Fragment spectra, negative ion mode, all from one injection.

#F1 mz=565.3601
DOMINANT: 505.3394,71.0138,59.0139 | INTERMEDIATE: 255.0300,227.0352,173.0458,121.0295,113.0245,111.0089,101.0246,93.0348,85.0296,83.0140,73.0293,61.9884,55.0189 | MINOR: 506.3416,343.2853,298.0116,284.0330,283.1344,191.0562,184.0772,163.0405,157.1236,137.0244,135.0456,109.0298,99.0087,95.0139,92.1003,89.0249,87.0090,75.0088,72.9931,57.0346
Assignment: Formula candidates: C28H53O11-, score 0.68. Assuming C28H53O11-: main product ions: 505.3394 C26H49O9-, 227.0352 C13H7O4-, 173.0458 C7H9O5-, 121.0295 C7H5O2-, 113.0245 C5H5O3-, 111.0089 C5H3O3-, 101.0246 C4H5O3-, 93.0348 C6H5O-, 85.0296 C4H5O2-, 83.0140 C4H3O2-, 73.0293 C3H5O2-, 71.0138 C3H3O2-, 59.0139 C2H3O2-, 57.0346 C3H5O-, 55.0189 C3H3O-. Losses from the precursor: C2H4O2 to 505.3394. Energy setting: 27.5.

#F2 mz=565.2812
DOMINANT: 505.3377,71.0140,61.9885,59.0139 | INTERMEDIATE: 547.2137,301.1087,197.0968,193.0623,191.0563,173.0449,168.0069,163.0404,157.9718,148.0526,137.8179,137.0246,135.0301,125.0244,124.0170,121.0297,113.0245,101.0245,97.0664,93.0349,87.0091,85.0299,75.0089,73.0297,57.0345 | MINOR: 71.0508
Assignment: Small ions: 125.0244 C6H5O3-, 113.0245 C5H5O3-, 101.0245 C4H5O3-, 97.0664 C6H9O-, 93.0349 C6H5O-, 87.0091 C3H3O3-, 85.0299 C4H5O2-, 75.0089 C2H3O3-, 73.0297 C3H5O2-, 71.0140 C3H3O2-, 59.0139 C2H3O2-, 57.0345 C3H5O-. Energy setting: 27.5.

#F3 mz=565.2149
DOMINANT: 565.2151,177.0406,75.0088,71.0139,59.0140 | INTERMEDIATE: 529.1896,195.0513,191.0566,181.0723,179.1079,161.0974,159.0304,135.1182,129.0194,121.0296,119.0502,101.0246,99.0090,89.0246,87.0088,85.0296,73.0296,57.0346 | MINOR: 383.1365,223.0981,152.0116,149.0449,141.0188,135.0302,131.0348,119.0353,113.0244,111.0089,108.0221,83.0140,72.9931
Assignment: Formula candidates: C24H37O15-, score 0.81; C25H33N4O11-, score 0.18. Assuming C24H37O15-: main product ions: 383.1365 C18H23O9-, 223.0981 C12H15O4-, 195.0513 C6H11O7-, 191.0566 C7H11O6-, 181.0723 C6H13O6-, 179.1079 C11H15O2-, 177.0406 C6H9O6-, 161.0974 C11H13O-, 159.0304 C6H7O5-, 149.0449 C5H9O5-, 141.0188 C6H5O4-, 135.1182 C10H15-, 135.0302 C4H7O5-, 131.0348 C5H7O4-, 129.0194 C5H5O4-, 121.0296 C7H5O2-, 119.0502 C8H7O-, 119.0353 C4H7O4-, 113.0244 C5H5O3-, 111.0089 C5H3O3-, 101.0246 C4H5O3-, 99.0090 C4H3O3-, 89.0246 C3H5O3-, 87.0088 C3H3O3-, 85.0296 C4H5O2-, 83.0140 C4H3O2-, 75.0088 C2H3O3-, 73.0296 C3H5O2-, 72.9931 C2HO3-, 71.0139 C3H3O2-, 59.0140 C2H3O2-, 57.0346 C3H5O-. Energy setting: 27.5.

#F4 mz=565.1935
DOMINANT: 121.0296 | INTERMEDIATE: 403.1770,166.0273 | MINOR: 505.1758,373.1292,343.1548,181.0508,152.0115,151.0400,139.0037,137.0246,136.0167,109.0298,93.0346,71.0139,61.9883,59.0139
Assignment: Formula candidates: C27H33O13-, score 0.88. The first would be C27H34O13 as [M-H]-. Assuming C27H33O13-: peaks explained: 403.1770 C22H27O7-, 181.0508 C9H9O4-, 121.0296 C7H5O2-, 59.0139 C2H3O2-. Energy setting: 27.5.

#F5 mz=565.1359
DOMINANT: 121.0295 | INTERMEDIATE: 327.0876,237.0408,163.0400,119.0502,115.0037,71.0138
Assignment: Formula candidates: C29H25O12-, score 0.51. The first would be C29H26O12 as [M-H]-. Assuming C29H25O12-: fragment formulas: 327.0876 C18H15O6-, 237.0408 C11H9O6-, 163.0400 C9H7O3-, 121.0295 C7H5O2-, 119.0502 C8H7O-, 115.0037 C4H3O4-, 71.0138 C3H3O2-. Energy setting: 27.5.

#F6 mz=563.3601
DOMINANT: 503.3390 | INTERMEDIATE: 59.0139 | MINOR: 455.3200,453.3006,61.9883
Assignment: Tentative composition C32H51O8-. (p = 0.71). Energy setting: 27.5.
Peak assignments: 59.0139: C2H3O2-; 503.3390: C30H47O6-

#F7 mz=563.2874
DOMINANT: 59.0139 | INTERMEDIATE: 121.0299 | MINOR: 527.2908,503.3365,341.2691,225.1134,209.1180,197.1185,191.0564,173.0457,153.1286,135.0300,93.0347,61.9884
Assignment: Formula candidates: C31H39N4O6-, score 0.16. Small ions: 59.0139 C2H3O2-. Energy setting: 27.5.

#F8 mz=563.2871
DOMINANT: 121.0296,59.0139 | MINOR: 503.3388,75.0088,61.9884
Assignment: Formula candidates: C31H39N4O6-, score 0.19. Small ions: 59.0139 C2H3O2-. Energy setting: 27.5.

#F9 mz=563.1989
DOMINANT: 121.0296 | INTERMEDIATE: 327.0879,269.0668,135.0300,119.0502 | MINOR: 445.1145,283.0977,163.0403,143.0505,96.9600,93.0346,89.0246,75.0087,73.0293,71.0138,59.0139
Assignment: Tentative composition C24H35O15-. (p = 0.60). Energy setting: 27.5.
Peak assignments: 75.0087: C2H3O3-; 119.0502: C8H7O-; 121.0296: C7H5O2-; 135.0300: C4H7O5-; 269.0668: C12H13O7-

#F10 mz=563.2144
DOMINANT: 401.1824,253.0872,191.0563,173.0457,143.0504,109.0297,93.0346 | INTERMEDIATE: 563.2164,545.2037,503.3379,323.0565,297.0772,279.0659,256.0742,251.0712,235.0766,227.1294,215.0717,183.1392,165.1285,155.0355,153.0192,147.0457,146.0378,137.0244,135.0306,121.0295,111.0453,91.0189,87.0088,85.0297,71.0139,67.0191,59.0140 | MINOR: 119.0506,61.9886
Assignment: Formula candidates: C28H35O12-, score 0.88; C29H31N4O8-, score 0.09. The first would be C28H36O12 as [M-H]-. Assuming C28H35O12-: assigned ions: 545.2037 C28H33O11-, 401.1824 C19H29O9-, 297.0772 C17H13O5-, 279.0659 C17H11O4-, 253.0872 C16H13O3-, 251.0712 C16H11O3-, 235.0766 C16H11O2-, 227.1294 C12H19O4-, 215.0717 C13H11O3-, 191.0563 C7H11O6-, 183.1392 C11H19O2-, 173.0457 C7H9O5-, 165.1285 C11H17O-, 155.0355 C7H7O4-, 153.0192 C7H5O4-, 147.0457 C9H7O2-, 143.0504 C10H7O-, 137.0244 C7H5O3-, 135.0306 C4H7O5-, 121.0295 C7H5O2-, 119.0506 C8H7O-, 111.0453 C6H7O2-, 109.0297 C6H5O2-, 93.0346 C6H5O-, 87.0088 C3H3O3-, 85.0297 C4H5O2-, 71.0139 C3H3O2-, 67.0191 C4H3O-, 59.0140 C2H3O2-. Energy setting: 27.5.

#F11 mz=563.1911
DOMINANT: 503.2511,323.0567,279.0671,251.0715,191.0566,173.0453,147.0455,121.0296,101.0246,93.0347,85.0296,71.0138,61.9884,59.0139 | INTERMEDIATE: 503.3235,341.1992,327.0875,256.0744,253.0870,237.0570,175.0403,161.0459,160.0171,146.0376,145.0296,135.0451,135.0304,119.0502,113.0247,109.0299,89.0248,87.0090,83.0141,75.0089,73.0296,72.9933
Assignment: Formula candidates: C31H31O10-, score 0.71. Assuming C31H31O10-: peaks explained: 327.0875 C18H15O6-, 323.0567 C18H11O6-, 279.0671 C17H11O4-, 253.0870 C16H13O3-, 251.0715 C16H11O3-, 237.0570 C15H9O3-, 191.0566 C7H11O6-, 175.0403 C10H7O3-, 173.0453 C7H9O5-, 161.0459 C6H9O5-, 147.0455 C9H7O2-, 145.0296 C9H5O2-, 135.0451 C8H7O2-, 135.0304 C4H7O5-, 121.0296 C7H5O2-, 119.0502 C8H7O-, 113.0247 C5H5O3-, 109.0299 C6H5O2-, 101.0246 C4H5O3-, 93.0347 C6H5O-, 89.0248 C3H5O3-, 87.0090 C3H3O3-, 85.0296 C4H5O2-, 83.0141 C4H3O2-, 75.0089 C2H3O3-, 73.0296 C3H5O2-, 72.9933 C2HO3-, 71.0138 C3H3O2-, 59.0139 C2H3O2-. Energy setting: 27.5.

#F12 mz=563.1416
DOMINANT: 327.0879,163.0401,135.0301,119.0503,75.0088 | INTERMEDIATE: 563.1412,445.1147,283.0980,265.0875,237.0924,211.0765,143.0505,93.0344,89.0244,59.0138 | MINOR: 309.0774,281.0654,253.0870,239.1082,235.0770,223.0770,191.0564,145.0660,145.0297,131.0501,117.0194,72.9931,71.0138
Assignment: Formula candidates: C26H27O14-, score 0.72. The first would be C26H28O14 as [M-H]-. Assuming C26H27O14-: peaks explained: 445.1147 C22H21O10-, 327.0879 C18H15O6-, 309.0774 C18H13O5-, 283.0980 C17H15O4-, 265.0875 C17H13O3-, 239.1082 C16H15O2-, 237.0924 C16H13O2-, 211.0765 C14H11O2-, 163.0401 C9H7O3-, 143.0505 C10H7O-, 135.0301 C4H7O5-, 119.0503 C8H7O-, 93.0344 C6H5O-, 89.0244 C3H5O3-, 75.0088 C2H3O3-, 59.0138 C2H3O2-. Energy setting: 27.5.

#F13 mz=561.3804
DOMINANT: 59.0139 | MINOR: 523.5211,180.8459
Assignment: Tentative composition C33H53O7-. (p = 0.76). Energy setting: 27.5.
Peak assignments: 59.0139: C2H3O2-

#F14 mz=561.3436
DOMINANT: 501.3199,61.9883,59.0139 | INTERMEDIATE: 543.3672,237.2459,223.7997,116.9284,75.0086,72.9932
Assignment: Small ions: 75.0086 C2H3O3-, 72.9932 C2HO3-, 59.0139 C2H3O2-. Energy setting: 27.5.

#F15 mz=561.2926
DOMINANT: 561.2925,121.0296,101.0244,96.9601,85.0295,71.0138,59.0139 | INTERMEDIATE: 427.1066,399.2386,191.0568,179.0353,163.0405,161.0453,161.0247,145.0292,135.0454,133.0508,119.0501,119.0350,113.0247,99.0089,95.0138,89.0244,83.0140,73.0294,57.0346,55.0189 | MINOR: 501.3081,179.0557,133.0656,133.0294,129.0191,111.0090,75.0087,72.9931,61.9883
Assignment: Ion C27H45O12-, likely [M-H]- of C27H46O12; structure open. (p = 0.90). Energy setting: 27.5.
Peak assignments: 55.0189: C3H3O-; 57.0346: C3H5O-; 59.0139: C2H3O2-; 71.0138: C3H3O2-; 73.0294: C3H5O2-; 75.0087: C2H3O3-; 83.0140: C4H3O2-; 85.0295: C4H5O2-; 89.0244: C3H5O3-; 95.0138: C5H3O2-; 99.0089: C4H3O3-; 101.0244: C4H5O3-; 111.0090: C5H3O3-; 113.0247: C5H5O3-; 119.0350: C4H7O4-; 119.0501: C8H7O-; 121.0296: C7H5O2-; 129.0191: C5H5O4-; 133.0294: C8H5O2-; 133.0508: C5H9O4-; 135.0454: C8H7O2-; 145.0292: C9H5O2-; 161.0247: C9H5O3-; 161.0453: C6H9O5-; 163.0405: C9H7O3-; 179.0353: C9H7O4-; 191.0568: C7H11O6-; 399.2386: C21H35O7-; 561.2925: precursor

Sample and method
Species named by the depositors: Prunus persica
Instrument: Q Exactive
Project: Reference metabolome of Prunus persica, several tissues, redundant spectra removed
